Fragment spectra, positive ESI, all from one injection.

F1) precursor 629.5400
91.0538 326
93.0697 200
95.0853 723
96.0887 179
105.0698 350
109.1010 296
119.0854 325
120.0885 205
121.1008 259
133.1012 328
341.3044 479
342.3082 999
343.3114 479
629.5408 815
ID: Tentative composition C41H71O4+. What was isolated is the M+2 isotope of that ion. Estimated probability 0.81. RT = 1025 s

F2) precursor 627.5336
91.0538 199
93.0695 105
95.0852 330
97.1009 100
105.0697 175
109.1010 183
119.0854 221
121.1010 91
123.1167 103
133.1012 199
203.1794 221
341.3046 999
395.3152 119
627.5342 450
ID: Tentative composition C41H71O4+. RT = 1027 s.
Peak formulas, by exact mass: 91.0538 = C7H7+; 93.0695 = C7H9+; 95.0852 = C7H11+; 97.1009 = C7H13+; 105.0697 = C8H9+; 109.1010 = C8H13+; 119.0854 = C9H11+; 121.1010 = C9H13+; 123.1167 = C9H15+; 133.1012 = C10H13+; 203.1794 = C15H23+; 341.3046 = C21H41O3+; 395.3152 = C24H43O4+; 627.5342 = C41H71O4+ precursor

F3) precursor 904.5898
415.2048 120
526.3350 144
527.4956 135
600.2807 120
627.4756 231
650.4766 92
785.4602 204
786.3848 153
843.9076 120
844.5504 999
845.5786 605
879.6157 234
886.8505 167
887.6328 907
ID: Tentative composition C47H87NO13P+. RT = 1029 s

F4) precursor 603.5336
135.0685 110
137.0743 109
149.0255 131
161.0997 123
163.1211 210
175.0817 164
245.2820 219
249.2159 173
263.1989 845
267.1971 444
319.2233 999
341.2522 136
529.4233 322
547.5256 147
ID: Tentative composition C39H71O4+. A better scan would help confirm this. Much of the strong signal is not assigned to this ion. RT = 1043 s

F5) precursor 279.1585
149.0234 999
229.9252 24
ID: Likely formula C16H22O4 ([M+H]+, ion C16H23O4+). Class: Benzene and substituted derivatives. Estimated probability 0.77. RT = 1043 s.
Peak formulas, by exact mass: 149.0234 = C8H5O3+
Structure candidates for C16H22O4 [M+H]+, most likely first: Dibutyl phthalate, CCCCOC(=O)c1ccccc1C(=O)OCCCC (27%); Diisobutyl phthalate, CC(C)COC(=O)c1ccccc1C(=O)OCC(C)C (6%); Octyl hydrogen phthalate, CCCCCCCCOC(=O)c1ccccc1C(=O)O (5%); other (62%)

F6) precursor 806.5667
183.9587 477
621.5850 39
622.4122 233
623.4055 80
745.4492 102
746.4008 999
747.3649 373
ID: Tentative composition C46H81NO8P+. A better scan would help confirm this. Much of the strong signal is not assigned to this ion. RT = 1052 s

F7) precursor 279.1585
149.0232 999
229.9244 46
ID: Likely formula C16H22O4 ([M+H]+, ion C16H23O4+). Class: Benzene and substituted derivatives. Estimated probability 0.77. RT = 1064 s.
Peak formulas, by exact mass: 149.0232 = C8H5O3+
Structure candidates for C16H22O4 [M+H]+, most likely first: Dibutyl phthalate, CCCCOC(=O)c1ccccc1C(=O)OCCCC (27%); Octyl hydrogen phthalate, CCCCCCCCOC(=O)c1ccccc1C(=O)O (7%); Diisobutyl phthalate, CC(C)COC(=O)c1ccccc1C(=O)OCC(C)C (7%); other (59%)

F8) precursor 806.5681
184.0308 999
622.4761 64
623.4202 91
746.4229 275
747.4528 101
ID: Likely the lipid PC 38:6 (C46H80NO8P, [M+H]+). Estimated probability 0.81. RT = 1071 s

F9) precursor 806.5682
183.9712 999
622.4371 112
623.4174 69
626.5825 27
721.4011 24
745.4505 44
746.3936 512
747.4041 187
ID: Tentative composition C46H81NO8P+. Much of the strong signal is not assigned to this ion. RT = 1081 s

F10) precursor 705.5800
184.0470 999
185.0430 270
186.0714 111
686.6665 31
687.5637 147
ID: Tentative composition C40H82O7P+. A better scan would help confirm this. Much of the strong signal is not assigned to this ion. RT = 1090 s

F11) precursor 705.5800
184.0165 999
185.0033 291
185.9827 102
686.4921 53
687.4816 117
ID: Tentative composition C40H82O7P+. A better scan would help confirm this. RT = 1098 s

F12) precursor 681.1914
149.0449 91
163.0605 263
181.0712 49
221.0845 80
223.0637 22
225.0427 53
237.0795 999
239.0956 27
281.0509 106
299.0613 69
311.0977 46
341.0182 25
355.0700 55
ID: Tentative formulas, best first: C33H33N2O14+ (94% of fragment height). RT = 1106 s

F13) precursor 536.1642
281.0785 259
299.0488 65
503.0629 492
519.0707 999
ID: Reads as siloxane background ion. A better scan would help confirm this. Estimated probability 0.93. RT = 1112 s

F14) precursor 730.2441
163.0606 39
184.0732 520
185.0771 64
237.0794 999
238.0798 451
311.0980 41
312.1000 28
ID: Tentative formulas, best first: C34H40N3O15+ (96% of fragment height). RT = 1112 s

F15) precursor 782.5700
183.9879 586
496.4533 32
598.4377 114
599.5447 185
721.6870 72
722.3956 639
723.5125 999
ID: Tentative composition C44H81NO8P+. A better scan would help confirm this. Much of the strong signal is not assigned to this ion. RT = 1139 s

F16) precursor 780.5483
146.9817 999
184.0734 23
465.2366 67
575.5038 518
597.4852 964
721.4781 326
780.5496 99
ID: Likely formula C42H80NO8P ([M+Na]+, ion C42H80NNaO8P+). Class: Glycerophospholipids. Estimated probability 0.83. RT = 1140 s.
Peak formulas, by exact mass: 146.9817 = C2H5NaO4P+; 465.2366 = C23H39NaO6P+; 575.5038 = C37H67O4+; 721.4781 = C39H71NaO8P+ (loss of C3H9N); 780.5496 = C42H80NNaO8P+ precursor

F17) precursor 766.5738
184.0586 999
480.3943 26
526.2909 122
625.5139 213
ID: Tentative composition C44H81NO7P+. RT = 1172 s

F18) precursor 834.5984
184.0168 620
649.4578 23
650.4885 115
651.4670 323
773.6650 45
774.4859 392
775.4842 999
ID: Tentative composition C48H85NO8P+. A better scan would help confirm this. Much of the strong signal is not assigned to this ion. RT = 1198 s

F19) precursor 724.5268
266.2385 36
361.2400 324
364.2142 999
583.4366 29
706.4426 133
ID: Ion formula C41H75NO7P+; adduct and structure open. A better scan would help confirm this. RT = 1202 s

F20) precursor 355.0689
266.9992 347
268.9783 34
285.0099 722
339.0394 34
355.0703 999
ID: Reads as siloxane background ion. Estimated probability 0.95. RT = 1214 s

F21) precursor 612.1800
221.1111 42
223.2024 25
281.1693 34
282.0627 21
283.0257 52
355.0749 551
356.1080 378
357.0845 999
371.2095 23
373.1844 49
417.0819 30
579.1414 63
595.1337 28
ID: Reads as siloxane background ion. A better scan would help confirm this. Estimated probability 0.89. RT = 1221 s

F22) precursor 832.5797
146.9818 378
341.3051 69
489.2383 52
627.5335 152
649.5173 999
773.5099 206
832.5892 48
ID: Tentatively the lipid PC 38:4 (C46H84NO8P, [M+Na]+). Estimated probability 0.50. RT = 1235 s.
Peak formulas, by exact mass: 146.9818 = C2H5NaO4P+; 341.3051 = C21H41O3+; 489.2383 = C25H39NaO6P+; 773.5099 = C43H75NaO8P+ (loss of C3H9N); 832.5892 = C46H84NNaO8P+ precursor

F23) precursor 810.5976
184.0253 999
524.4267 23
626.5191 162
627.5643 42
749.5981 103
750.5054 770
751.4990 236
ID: Tentative composition C46H85NO8P+. A better scan would help confirm this. RT = 1247 s

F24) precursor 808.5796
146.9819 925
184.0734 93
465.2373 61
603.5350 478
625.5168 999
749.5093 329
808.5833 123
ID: Likely formula C44H84NO8P ([M+Na]+, ion C44H84NNaO8P+). Class: Glycerophospholipids. Estimated probability 0.70. RT = 1256 s.
Peak formulas, by exact mass: 146.9819 = C2H5NaO4P+; 465.2373 = C23H39NaO6P+; 749.5093 = C41H75NaO8P+ (loss of C3H9N); 808.5833 = C44H84NNaO8P+ precursor

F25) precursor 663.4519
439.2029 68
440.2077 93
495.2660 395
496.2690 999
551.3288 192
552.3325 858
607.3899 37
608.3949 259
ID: [M+H]+ of C42H63O4P, probably Tris(2,4-di-tert-butylphenyl)phosphate, CC(C)(C)c1ccc(OP(=O)(Oc2ccc(C(C)(C)C)cc2C(C)(C)C)Oc2ccc(C(C)(C)C)cc2C(C)(C)C)c(C(C)(C)C)c1. RT = 1263 s

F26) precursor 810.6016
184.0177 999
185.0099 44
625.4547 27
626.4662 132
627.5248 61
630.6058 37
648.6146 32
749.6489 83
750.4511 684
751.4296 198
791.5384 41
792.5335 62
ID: Tentative composition C46H85NO8P+. A better scan would help confirm this. Much of the strong signal is not assigned to this ion. RT = 1266 s

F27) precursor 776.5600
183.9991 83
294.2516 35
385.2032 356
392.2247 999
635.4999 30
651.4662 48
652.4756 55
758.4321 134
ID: Ion formula C45H79NO7P+; adduct and structure open. A better scan would help confirm this. Estimated probability 0.97. RT = 1282 s.
Peak formulas, by exact mass: 385.2032 = C26H27NO2+•

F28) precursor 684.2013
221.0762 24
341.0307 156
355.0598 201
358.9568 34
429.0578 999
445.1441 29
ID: Reads as siloxane background ion. A better scan would help confirm this. Estimated probability 0.93. RT = 1288 s

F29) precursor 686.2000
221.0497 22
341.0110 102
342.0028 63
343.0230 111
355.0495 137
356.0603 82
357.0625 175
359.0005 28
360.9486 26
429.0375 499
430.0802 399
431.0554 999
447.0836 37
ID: Reads as siloxane background ion. A better scan would help confirm this. Estimated probability 0.93. RT = 1288 s

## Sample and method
Organism or sample type: Homo sapiens
Acquired on: LTQ Velos ETD
Method: LC-MS/MS lipidomics, positive mode
Clinical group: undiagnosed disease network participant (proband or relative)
Material: blood plasma
Title: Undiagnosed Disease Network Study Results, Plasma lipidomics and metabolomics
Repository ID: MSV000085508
